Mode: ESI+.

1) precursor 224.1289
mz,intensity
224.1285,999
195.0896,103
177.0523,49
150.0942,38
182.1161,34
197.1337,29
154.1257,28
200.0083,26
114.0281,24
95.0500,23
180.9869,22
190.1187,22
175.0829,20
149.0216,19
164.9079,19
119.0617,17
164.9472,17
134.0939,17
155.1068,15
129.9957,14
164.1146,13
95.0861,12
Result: Ion formula probably C12H18NO3+. RT 201 s.

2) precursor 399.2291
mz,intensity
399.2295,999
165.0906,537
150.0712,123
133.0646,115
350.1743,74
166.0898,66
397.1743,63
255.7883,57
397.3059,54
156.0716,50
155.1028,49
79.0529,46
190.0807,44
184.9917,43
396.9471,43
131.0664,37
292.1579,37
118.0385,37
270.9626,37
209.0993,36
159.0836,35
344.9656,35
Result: C23H31N2O4+; most likely C23H30N2O4 as [M+H]+. No structure assigned. (p = 0.80). RT 202 s.
Annotated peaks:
- 133.0646 C9H9O+
- 165.0906 C10H13O2+
- 350.1743 C22H24NO3+
- 399.2295 precursor

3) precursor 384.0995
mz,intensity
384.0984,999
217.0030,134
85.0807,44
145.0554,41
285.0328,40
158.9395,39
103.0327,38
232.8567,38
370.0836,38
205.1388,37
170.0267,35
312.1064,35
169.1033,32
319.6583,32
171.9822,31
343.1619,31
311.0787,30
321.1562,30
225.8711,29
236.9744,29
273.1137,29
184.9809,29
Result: Ion formula probably C17H19N3NaO4S+. A better scan would help confirm this. RT 203 s.

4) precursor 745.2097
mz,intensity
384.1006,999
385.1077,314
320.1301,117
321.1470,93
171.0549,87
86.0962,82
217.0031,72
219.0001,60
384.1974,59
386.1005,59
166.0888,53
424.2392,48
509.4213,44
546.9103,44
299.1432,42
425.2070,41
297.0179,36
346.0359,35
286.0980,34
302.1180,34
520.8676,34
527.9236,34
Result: Likely Omeprazole sulfone, COc1ccc2nc(S(=O)(=O)Cc3ncc(C)c(OC)c3C)[nH]c2c1 (C17H19N3O4S, [2M+Na]+). Class: Benzimidazoles. Another ion of the same compound would help confirm this. (p = 0.88). RT 204 s.
Annotated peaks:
- 86.0962 C5H12N+
- 217.0031 C5H5N4O4S+

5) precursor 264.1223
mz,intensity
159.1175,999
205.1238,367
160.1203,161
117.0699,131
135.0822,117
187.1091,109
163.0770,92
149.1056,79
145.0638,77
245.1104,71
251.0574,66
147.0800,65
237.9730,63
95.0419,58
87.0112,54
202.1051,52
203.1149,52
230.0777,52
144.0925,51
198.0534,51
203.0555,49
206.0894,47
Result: Ion formula probably C14H18NO4+. Possibly formed in the source. (p = 0.59). RT 209 s.
Annotated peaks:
- 117.0699 C9H9+
- 147.0800 C10H11O+
- 159.1175 C12H15+

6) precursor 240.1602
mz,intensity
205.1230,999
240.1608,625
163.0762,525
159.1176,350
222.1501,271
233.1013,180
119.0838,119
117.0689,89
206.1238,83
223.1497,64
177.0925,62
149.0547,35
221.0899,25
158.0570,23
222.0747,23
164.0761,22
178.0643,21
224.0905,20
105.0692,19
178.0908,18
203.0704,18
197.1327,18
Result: Ion formula probably C13H22NO3+. A better scan would help confirm this. (p = 0.83). RT 210 s.
Annotated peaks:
- 159.1176 C12H15+
- 163.0762 C10H11O2+
- 205.1230 C13H17O2+
- 222.1501 C13H20NO2+
- 240.1608 precursor

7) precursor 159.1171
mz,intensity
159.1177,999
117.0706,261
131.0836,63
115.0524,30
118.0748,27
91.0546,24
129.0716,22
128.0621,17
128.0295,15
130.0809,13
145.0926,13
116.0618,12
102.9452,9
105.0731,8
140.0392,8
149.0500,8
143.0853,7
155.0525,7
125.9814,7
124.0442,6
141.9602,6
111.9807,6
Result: Ion formula probably C12H15+. A better scan would help confirm this. (p = 0.78). RT 210 s.
Annotated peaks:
- 91.0546 C7H7+
- 117.0706 C9H9+
- 159.1177 precursor

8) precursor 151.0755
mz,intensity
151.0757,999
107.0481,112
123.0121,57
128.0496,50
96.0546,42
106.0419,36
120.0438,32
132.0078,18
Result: C9H11O2+; most likely C9H10O2 as [M+H]+. No structure assigned. RT 217 s.

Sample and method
Sample origin: Homo sapiens
Acquired on: maXis 4G
Preparation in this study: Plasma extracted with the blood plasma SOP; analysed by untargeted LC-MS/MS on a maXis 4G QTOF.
Material: blood plasma
Clinical group: liver cirrhosis
Project: Nobel twin study blood plasma
